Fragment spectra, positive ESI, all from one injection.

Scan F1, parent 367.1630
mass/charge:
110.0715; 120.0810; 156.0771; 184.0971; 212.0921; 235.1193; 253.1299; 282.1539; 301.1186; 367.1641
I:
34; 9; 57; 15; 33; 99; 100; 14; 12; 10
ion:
C5H8N3+; -; C6H10N3O2+; C9H14NO3+ loss of C7H9N3O3; C10H14NO4+ loss of C6H9N3O2; C11H15N4O2+ loss of C5H8O4; C11H17N4O3+ loss of C5H6O3; -; -; C16H23N4O6+ (precursor)
Best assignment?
Likely formula C16H22N4O6 ([M+H]+, ion C16H23N4O6+). (p = 0.87). Eluted at 0.8 min.

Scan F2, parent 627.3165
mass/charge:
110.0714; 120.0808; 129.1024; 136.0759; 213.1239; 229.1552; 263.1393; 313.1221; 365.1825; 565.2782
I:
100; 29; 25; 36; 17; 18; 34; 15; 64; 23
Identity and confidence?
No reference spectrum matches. No confident formula. By mass alone: 110.0714 C5H8N3+. Possible markers: 110.0714 (histidine immonium). Eluted at 3.5 min.

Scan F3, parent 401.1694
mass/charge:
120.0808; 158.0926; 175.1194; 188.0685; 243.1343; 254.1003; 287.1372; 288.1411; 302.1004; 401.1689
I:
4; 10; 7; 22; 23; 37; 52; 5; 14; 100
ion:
-; -; -; C9H11NNaO2+; C11H19N2O4+ loss of C8H7NaO2; C10H17NNaO5+ loss of C9H9NO; C14H20N2NaO3+ loss of C5H6O3; -; C14H17NNaO5+ loss of C5H9NO; C19H26N2NaO6+ (precursor)
What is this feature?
Ion formula probably C19H26N2NaO6+. This ion alone may not settle the call. (p = 0.77). Eluted at 3.8 min.

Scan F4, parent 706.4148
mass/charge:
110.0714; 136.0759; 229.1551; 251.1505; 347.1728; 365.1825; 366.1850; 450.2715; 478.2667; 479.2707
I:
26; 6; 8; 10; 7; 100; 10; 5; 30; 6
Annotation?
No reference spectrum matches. No confident formula. By mass alone: 110.0714 C5H8N3+. Possible markers: 110.0714 (histidine immonium). Eluted at 4.2 min.

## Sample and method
Sample origin: Rhizobacter sp. OV335
Instrument: Q Exactive
Extract: methanol-water (1:1)
Material: culture supernatant
Method: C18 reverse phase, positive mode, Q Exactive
Medium: R2A
Strain: Rhizobacter sp. OV335
Project: Populus trees 153 microbial isolates
Tags: Populus tree, Plant-microbiome
MassIVE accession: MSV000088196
